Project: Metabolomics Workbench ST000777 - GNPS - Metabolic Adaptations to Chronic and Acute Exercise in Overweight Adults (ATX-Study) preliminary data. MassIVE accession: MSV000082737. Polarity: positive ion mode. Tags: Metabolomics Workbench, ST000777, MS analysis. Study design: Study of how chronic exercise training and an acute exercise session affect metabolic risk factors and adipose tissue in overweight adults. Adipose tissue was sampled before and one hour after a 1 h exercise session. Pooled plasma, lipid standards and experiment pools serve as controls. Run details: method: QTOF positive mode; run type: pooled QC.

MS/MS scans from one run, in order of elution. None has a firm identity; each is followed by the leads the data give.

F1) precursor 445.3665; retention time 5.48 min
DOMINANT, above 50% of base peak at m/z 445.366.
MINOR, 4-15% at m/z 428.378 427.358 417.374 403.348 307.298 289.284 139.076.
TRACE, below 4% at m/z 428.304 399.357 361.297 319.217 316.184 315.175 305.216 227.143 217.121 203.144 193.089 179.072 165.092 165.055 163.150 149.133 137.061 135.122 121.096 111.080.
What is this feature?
Losses from the precursor: H2O to 427.358, CO to 417.374. Tentative composition C29H49O3+.

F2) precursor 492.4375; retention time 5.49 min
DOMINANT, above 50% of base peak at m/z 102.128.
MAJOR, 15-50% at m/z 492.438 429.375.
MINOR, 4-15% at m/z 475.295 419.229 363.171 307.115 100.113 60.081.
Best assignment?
Tentative composition C31H58NO3+. This scan alone may not settle the call.

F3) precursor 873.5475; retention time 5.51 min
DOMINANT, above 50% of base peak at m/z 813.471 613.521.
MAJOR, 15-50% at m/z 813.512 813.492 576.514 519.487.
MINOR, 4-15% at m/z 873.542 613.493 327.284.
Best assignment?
The ion is C46H82O13P+. This scan alone may not settle the call.

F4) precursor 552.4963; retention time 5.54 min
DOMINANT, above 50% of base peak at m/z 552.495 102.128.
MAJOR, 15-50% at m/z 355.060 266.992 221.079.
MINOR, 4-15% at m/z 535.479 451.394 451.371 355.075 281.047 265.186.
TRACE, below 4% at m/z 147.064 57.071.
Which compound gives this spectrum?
Low-mass fragments fit 102.128 C6H16N+, 57.071 C4H9+.

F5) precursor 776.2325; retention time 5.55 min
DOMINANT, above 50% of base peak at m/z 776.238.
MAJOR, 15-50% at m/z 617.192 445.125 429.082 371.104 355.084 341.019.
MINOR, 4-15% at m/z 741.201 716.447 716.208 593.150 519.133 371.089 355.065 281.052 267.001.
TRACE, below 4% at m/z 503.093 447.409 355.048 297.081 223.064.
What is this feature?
Reads as siloxane background ion.

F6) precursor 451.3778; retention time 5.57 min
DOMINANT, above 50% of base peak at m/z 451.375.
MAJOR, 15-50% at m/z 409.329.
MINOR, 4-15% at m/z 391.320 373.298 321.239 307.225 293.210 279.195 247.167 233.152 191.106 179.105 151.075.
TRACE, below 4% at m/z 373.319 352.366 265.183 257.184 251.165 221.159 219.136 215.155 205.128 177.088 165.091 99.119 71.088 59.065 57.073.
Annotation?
Formula candidates: C28H51O4+, score 0.55. If right, neutral C28H50O4, [M+H]+.

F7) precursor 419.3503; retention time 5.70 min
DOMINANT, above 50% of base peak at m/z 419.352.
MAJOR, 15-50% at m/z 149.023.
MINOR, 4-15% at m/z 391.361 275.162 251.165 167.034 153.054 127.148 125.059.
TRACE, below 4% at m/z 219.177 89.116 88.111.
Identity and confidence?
Tentative composition C27H47O3+.

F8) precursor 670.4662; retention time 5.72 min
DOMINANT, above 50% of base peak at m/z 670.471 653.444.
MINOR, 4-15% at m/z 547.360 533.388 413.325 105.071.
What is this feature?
Losses from the precursor: NH3 to 653.444. Tentatively CCCCCCCCCCCCCCCCCC(=O)OCC(O)C1OC(c2ccc(C)cc2)OC2COC(c3ccc(C)cc3)OC21 or a related isomer (C40H60O7, [M+NH4]+).
Candidates for C40H60O7 [M+NH4]+, with the chance of each: CCCCCCCCCCCCCCCCCC(=O)OCC(O)C1OC(c2ccc(C)cc2)OC2COC(c3ccc(C)cc3)OC21 (59%); other (41%)

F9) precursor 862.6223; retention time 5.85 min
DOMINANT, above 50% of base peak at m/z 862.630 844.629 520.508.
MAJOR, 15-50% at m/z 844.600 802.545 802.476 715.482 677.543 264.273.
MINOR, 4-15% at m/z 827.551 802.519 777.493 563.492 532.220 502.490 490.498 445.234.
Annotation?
C46H88NO13+; most likely C46H87NO13 as [M+H]+. No structure assigned.

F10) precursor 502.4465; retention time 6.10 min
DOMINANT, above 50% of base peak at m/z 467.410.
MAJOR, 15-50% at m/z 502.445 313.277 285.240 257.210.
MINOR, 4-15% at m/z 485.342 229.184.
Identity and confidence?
Losses from the precursor: H2O + NH3 to 467.410. C29H60NO5+; most likely C29H56O5 as [M+NH4]+. No structure assigned. This scan alone may not settle the call.

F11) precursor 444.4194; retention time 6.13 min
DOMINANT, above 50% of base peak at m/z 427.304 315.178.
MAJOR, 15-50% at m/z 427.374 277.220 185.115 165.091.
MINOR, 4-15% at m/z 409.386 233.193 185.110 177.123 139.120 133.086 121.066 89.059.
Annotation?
Losses from the precursor: H2O + NH3 to 409.386. Low-mass fragments fit 89.059 C4H9O2+.

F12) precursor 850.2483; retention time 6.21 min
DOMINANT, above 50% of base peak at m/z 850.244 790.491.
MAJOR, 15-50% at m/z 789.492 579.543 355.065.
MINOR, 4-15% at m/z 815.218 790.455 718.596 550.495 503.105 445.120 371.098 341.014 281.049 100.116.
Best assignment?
Reads as siloxane background ion. This scan alone may not settle the call.

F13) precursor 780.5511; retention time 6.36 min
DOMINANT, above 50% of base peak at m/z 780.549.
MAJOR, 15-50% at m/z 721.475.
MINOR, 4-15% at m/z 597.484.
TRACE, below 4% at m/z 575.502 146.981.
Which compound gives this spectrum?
C42H80NNaO8P+; most likely C42H80NO8P as [M+Na]+. No structure assigned. Class: Glycerophospholipids. This scan alone may not settle the call.

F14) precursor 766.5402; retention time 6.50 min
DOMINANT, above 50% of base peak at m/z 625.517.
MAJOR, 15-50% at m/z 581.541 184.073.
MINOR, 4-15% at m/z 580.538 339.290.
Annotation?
The ion is C43H77NO8P+.

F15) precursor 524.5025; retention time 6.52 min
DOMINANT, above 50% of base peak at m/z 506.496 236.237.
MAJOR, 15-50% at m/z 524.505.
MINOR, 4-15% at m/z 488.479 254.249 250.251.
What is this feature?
Losses from the precursor: H2O to 506.496. Probably Cer 33:1;O2, C33H65NO3, as [M+H]+.

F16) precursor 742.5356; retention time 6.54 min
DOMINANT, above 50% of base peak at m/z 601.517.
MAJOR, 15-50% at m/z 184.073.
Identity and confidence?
Losses from the precursor: C2H8NO4P to 601.517. Tentative composition C41H77NO8P+. Class: Glycerophospholipids.

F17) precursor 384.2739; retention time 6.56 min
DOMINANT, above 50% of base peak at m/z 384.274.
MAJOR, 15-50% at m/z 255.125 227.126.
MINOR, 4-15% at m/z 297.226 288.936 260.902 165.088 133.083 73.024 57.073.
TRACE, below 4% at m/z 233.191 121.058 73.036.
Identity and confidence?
Tentative composition C21H38NO5+. This scan alone may not settle the call.

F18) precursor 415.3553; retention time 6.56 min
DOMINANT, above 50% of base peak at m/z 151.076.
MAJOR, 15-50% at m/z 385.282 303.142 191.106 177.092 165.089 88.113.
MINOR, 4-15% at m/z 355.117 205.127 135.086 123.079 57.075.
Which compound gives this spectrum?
Low-mass fragments fit 151.076 C9H11O2+, 88.113 C5H14N+.

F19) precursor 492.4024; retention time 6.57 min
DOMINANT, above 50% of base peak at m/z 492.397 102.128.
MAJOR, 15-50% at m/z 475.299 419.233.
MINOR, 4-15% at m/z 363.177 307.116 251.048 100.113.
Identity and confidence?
Low-mass fragments fit 102.128 C6H16N+, 100.113 C6H14N+. Formula candidates: C30H54NO4+, score 0.34.
